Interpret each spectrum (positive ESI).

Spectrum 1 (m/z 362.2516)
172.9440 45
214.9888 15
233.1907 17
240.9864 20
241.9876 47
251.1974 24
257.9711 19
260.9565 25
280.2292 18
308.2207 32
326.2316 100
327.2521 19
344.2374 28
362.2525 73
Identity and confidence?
Tentative composition C18H36NO6+. Retention time: 1179 s.

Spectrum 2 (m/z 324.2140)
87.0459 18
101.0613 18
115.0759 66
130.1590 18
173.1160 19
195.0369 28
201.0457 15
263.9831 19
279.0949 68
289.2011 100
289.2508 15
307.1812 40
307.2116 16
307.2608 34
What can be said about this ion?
Small ions: 130.1590 C8H20N+, 101.0613 C5H9O2+, 87.0459 C4H7O2+. Retention time: 724 s.

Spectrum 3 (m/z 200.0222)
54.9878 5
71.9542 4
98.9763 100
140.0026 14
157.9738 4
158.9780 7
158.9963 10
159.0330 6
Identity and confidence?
Likely calcium adduct ion: CaC6H10NO4+. Retention time: 1066 s.

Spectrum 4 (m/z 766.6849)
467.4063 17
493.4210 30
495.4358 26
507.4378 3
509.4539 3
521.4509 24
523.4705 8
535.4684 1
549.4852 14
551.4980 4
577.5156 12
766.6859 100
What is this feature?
Composition C47H92NO6+; not identified further. Retention time: 592 s.
Peaks: 467.4063 C29H55O4+; 507.4378 C32H59O4+; 509.4539 C32H61O4+; 523.4705 C33H63O4+; 535.4684 C34H63O4+; 549.4852 C35H65O4+; 577.5156 C37H69O4+; 766.6859 precursor

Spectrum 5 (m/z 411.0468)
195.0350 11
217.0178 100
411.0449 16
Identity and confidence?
Tentative composition C31H7O2+. Possibly formed in the source. Much of the strong signal is not assigned to this ion. Retention time: 677 s.

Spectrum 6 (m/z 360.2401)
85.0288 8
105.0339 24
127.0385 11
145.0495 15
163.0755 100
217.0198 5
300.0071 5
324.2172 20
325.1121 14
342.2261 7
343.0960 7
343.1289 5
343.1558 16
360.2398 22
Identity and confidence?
Tentative formulas, best first: C18H34NO6+, score 0.53. The first would be C18H33NO6 as [M+H]+. Under C18H34NO6+: main product ions: 342.2261 C18H32NO5+, 324.2172 C18H30NO4+, 163.0755 C10H11O2+, 145.0495 C6H9O4+, 127.0385 C6H7O3+, 105.0339 C7H5O+, 85.0288 C4H5O2+. Retention time: 910 s.

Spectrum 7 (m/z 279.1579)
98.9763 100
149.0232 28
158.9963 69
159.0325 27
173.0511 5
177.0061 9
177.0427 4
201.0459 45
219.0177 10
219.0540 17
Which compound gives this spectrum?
Likely calcium adduct ion: CaC10H27N2O4+. Retention time: 1176 s.

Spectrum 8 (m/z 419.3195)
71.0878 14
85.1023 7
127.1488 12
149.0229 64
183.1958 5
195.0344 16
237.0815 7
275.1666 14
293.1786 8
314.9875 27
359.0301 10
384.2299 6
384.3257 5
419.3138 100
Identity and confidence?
Small ions: 127.1488 C9H19+, 85.1023 C6H13+. Retention time: 790 s.

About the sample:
Organism or sample type: Homo sapiens
Sample: time: 3 months; clinical group: stopped therapy within 6 months due to arthralgia; method: positive mode; material: serum; treatment: aromatase inhibitor therapy
Title: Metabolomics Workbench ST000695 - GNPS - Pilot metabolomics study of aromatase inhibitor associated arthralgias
